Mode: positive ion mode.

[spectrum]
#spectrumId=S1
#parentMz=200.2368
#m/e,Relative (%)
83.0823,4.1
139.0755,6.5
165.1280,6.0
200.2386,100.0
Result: The ion is C13H30N+. Retention time: 13.3 min.

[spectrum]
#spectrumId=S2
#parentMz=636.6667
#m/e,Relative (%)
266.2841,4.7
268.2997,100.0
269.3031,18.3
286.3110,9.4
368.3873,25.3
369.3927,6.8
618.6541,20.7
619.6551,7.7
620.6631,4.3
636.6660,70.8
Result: Losses from the precursor: H2O to 618.6541. Main product ions: 368.3873 C24H50NO+, 268.2997 C18H38N+. Ion C42H86NO2+, likely [M+H]+ of C42H85NO2; structure open. Estimated probability 0.94. Retention time: 13.2 min.
Ranked candidates for C42H85NO2 [M+H]+: N-[(2S,3R)-3-hydroxyoctadecan-2-yl]tetracosanamide, CCCCCCCCCCCCCCCCCCCCCCCC(=O)NC(C)C(O)CCCCCCCCCCCCCCC, p=0.30 | N-(1-hydroxyoctadecan-2-yl)tetracosanamide, CCCCCCCCCCCCCCCCCCCCCCCC(=O)NC(CO)CCCCCCCCCCCCCCCC, p=0.05 | something else, p=0.65

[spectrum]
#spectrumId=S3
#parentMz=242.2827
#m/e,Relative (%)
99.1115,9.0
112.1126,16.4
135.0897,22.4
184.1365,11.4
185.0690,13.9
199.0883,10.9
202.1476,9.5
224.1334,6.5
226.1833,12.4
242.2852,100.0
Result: Ion formula probably C16H36N+. This scan alone may not settle the call. Retention time: 13.7 min.

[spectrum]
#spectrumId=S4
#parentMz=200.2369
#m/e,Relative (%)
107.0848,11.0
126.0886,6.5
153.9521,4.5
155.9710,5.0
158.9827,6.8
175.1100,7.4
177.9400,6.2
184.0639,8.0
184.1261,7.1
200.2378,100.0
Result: Ion formula probably C13H30N+. Retention time: 13.2 min.

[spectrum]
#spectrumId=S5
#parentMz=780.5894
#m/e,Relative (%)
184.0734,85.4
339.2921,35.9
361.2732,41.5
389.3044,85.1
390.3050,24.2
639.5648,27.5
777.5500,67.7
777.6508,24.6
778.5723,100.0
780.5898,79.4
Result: Main product ions: 389.3044 C25H41O3+, 361.2732 C23H37O3+, 184.0734 C5H15NO4P+. Ion formula probably C45H83NO7P+. Estimated probability 0.82. Retention time: 13.8 min.

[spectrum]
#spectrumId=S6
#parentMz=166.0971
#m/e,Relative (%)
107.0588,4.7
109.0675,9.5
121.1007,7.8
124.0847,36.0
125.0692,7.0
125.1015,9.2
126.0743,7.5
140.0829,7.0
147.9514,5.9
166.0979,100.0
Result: Ion formula probably C8H12N3O+. This scan alone may not settle the call. Retention time: 13.2 min.

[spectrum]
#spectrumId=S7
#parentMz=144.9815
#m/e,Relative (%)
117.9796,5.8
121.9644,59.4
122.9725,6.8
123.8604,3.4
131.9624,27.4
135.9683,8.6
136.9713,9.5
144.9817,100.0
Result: Reads as inorganic or metal-containing ion. Estimated probability 0.80. Retention time: 13.2 min.

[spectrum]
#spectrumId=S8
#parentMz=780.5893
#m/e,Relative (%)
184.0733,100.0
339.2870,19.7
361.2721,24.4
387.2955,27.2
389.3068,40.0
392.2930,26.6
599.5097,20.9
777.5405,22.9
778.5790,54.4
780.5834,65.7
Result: Assigned ions: 361.2721 C23H37O3+, 339.2870 C21H39O3+, 184.0733 C5H15NO4P+. Ion C45H83NO7P+, likely [M+H]+ of C45H82NO7P; structure open. Class: Glycerophospholipids. Estimated probability 0.75. Retention time: 13.7 min.

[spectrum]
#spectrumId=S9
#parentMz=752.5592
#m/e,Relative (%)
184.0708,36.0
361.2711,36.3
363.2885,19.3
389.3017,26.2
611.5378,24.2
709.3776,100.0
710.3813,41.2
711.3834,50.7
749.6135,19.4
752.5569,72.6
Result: Losses from the precursor: C2H8NO4P to 611.5378. Peaks explained: 611.5378 C41H71O3+, 389.3017 C25H41O3+, 363.2885 C23H39O3+, 361.2711 C23H37O3+. The ion is C43H79NO7P+. Retention time: 13.3 min.

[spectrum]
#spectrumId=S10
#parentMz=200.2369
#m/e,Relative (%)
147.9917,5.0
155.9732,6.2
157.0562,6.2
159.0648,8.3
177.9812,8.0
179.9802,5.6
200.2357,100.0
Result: Ion formula probably C13H30N+. Retention time: 13.4 min.

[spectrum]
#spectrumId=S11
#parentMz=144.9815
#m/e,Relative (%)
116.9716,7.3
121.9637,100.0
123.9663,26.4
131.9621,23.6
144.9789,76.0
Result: Reads as inorganic or metal-containing ion. Estimated probability 0.80. Retention time: 13.3 min.

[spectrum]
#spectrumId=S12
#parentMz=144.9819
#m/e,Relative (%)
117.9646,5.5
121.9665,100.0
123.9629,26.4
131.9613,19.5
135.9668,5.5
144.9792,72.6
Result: Reads as inorganic or metal-containing ion. Estimated probability 0.80. Retention time: 13.2 min.

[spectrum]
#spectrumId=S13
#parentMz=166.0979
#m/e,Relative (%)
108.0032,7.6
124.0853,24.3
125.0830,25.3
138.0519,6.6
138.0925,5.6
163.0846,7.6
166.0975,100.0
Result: Ion C8H12N3O+, likely [M+H]+ of C8H11N3O; structure open. This scan alone may not settle the call. Estimated probability 0.75. Retention time: 13.8 min.
Ranked candidates for C8H11N3O [M+H]+: CC(=O)Nc1cnc(C)nc1C (in silico), p=0.05 | N-(2,5-dimethylpyrimidin-4-yl)acetamide, CC(=O)Nc1nc(C)ncc1C (in silico), p=0.05 | N-(4,6-dimethylpyrimidin-2-yl)acetamide, CC(=O)Nc1nc(C)cc(C)n1, p=0.04 | 1-(4,6-dimethyl-1,3,5-triazin-2-yl)propan-2-one, CC(=O)Cc1nc(C)nc(C)n1, p=0.04 | something else, p=0.82

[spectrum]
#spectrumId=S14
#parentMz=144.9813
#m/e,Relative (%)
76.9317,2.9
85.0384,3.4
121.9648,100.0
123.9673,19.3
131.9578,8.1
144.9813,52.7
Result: Reads as inorganic or metal-containing ion. Estimated probability 0.80. Retention time: 13.8 min.

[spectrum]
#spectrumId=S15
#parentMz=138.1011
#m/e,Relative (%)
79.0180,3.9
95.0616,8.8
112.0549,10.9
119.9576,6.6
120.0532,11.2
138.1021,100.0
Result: Ion formula probably C7H12N3+. This scan alone may not settle the call. Retention time: 14.1 min.

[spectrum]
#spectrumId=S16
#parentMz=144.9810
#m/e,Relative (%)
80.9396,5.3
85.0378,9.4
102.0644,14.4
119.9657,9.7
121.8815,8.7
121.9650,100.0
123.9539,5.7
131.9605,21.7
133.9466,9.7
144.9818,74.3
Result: Reads as inorganic or metal-containing ion. This scan alone may not settle the call. Estimated probability 0.73. Retention time: 13.0 min.

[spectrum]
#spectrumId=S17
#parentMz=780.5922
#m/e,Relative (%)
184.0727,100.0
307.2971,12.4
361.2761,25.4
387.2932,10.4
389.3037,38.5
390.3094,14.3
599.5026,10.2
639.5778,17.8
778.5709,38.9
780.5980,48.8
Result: Losses from the precursor: C2H8NO4P to 639.5778. Main product ions: 389.3037 C25H41O3+, 184.0727 C5H15NO4P+. Ion formula probably C45H83NO7P+. Estimated probability 0.58. Retention time: 13.5 min.

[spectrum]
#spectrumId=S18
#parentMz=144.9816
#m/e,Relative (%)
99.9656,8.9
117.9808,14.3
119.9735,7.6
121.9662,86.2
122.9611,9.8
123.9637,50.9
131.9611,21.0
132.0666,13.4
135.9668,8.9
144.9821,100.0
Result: Reads as inorganic or metal-containing ion. Estimated probability 0.80. Retention time: 13.3 min.

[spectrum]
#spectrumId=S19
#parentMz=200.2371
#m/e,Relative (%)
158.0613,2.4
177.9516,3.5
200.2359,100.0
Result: The ion is C13H30N+. This scan alone may not settle the call. Retention time: 13.3 min.

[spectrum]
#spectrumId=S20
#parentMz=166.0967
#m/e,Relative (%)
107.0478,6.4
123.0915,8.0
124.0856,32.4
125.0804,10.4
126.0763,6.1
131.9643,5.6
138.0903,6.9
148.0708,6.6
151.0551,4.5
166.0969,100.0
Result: Losses from the precursor: C2H2O to 124.0856, HNCO to 123.0915. Ion C8H12N3O+, likely [M+H]+ of C8H11N3O; structure open. This scan alone may not settle the call. Estimated probability 0.76. Retention time: 13.0 min.

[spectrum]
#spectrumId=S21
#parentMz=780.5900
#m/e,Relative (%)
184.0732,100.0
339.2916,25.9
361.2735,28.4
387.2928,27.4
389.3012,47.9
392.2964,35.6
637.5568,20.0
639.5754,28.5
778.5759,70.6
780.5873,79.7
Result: Losses from the precursor: C2H8NO4P to 639.5754. Main product ions: 389.3012 C25H41O3+, 361.2735 C23H37O3+, 184.0732 C5H15NO4P+. Ion formula probably C45H83NO7P+. Estimated probability 0.75. Retention time: 13.8 min.

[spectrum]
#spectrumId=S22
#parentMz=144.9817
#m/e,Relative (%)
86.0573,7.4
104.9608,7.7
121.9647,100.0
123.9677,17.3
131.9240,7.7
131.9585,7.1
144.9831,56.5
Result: Reads as inorganic or metal-containing ion. Estimated probability 0.80. Retention time: 13.8 min.

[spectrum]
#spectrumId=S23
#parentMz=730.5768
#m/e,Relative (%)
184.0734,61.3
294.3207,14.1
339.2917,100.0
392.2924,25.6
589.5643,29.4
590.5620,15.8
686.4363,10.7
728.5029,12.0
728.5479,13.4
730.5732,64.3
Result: The ion is C41H81NO7P+. This scan alone may not settle the call. Estimated probability 0.94. Retention time: 14.1 min.

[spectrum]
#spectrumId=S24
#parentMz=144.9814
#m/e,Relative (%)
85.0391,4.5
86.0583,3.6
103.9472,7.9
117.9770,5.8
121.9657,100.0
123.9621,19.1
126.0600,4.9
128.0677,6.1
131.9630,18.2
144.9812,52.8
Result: Reads as inorganic or metal-containing ion. Estimated probability 0.80. Retention time: 13.3 min.

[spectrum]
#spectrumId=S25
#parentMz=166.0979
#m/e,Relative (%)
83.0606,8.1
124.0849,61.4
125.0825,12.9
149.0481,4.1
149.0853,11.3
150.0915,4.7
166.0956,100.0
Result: Ion formula probably C8H12N3O+. This scan alone may not settle the call. Retention time: 13.3 min.

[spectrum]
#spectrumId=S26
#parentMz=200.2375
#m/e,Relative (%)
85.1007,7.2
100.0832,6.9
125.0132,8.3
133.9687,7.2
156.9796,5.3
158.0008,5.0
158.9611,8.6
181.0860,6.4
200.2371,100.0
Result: Ion formula probably C13H30N+. This scan alone may not settle the call. Retention time: 13.4 min.

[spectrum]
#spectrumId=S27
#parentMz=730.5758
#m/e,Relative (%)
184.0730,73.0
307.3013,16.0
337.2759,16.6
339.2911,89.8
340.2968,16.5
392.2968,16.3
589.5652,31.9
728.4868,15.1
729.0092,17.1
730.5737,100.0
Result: Fragments: 589.5652 C36H78O3P+, 307.3013 C21H39O+, 184.0730 C5H15NO4P+. Ion formula probably C41H81NO7P+. Class: Glycerophospholipids. Estimated probability 0.82. Retention time: 13.9 min.

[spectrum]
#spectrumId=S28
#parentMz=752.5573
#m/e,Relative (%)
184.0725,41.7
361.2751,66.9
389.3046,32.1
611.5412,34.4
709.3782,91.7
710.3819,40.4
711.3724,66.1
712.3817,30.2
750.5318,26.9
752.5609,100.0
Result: Losses from the precursor: C2H8NO4P to 611.5412. Peaks explained: 611.5412 C41H71O3+, 389.3046 C25H41O3+, 184.0725 C5H15NO4P+. The ion is C43H79NO7P+. Retention time: 13.3 min.

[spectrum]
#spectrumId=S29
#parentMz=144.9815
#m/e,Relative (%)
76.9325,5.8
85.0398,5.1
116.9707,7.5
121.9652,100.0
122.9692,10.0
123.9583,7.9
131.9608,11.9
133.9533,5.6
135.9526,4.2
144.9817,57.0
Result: Reads as inorganic or metal-containing ion. Estimated probability 0.80. Retention time: 13.8 min.

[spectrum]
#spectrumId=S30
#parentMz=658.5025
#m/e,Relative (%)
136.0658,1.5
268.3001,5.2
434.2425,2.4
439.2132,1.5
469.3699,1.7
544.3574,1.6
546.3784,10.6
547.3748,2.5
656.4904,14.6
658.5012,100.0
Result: Formula candidates: C40H68NO6+ 0.20. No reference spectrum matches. Retention time: 13.4 min.

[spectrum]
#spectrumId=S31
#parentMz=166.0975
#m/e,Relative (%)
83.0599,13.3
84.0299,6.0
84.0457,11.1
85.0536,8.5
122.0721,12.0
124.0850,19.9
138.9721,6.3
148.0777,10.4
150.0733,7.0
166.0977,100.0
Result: Ion formula probably C8H12N3O+. This scan alone may not settle the call. Retention time: 13.0 min.

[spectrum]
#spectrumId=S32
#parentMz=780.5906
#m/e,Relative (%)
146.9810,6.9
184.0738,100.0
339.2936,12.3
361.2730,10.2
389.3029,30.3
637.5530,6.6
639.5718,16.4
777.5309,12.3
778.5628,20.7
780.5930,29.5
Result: Losses from the precursor: C2H8NO4P to 639.5718. Peaks explained: 639.5718 C43H75O3+, 389.3029 C25H41O3+, 361.2730 C23H37O3+. Ion formula probably C45H83NO7P+. Class: Glycerophospholipids. Estimated probability 0.75. Retention time: 13.5 min.

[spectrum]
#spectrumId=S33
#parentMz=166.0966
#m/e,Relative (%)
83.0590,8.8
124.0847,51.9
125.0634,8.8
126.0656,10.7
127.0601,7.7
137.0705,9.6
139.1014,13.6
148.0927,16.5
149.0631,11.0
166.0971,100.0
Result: Ion formula probably C8H12N3O+. This scan alone may not settle the call. Retention time: 13.3 min.

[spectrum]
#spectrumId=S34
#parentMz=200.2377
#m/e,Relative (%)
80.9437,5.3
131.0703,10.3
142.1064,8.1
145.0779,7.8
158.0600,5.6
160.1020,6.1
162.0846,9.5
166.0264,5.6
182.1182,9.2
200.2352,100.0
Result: Ion formula probably C13H30N+. This scan alone may not settle the call. Retention time: 13.4 min.

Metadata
Sample origin: Homo sapiens
Mass spectrometer: maXis
This injection: blank injection
This injection: material: sputum; clinical group: cystic fibrosis; extract: ethyl acetate and methanol; method: Bruker maXis Impact II, C18 reversed-phase LC-MS/MS
Study: Longitudinal CF Sputum Samples
Keywords: Cystic Fibrosis
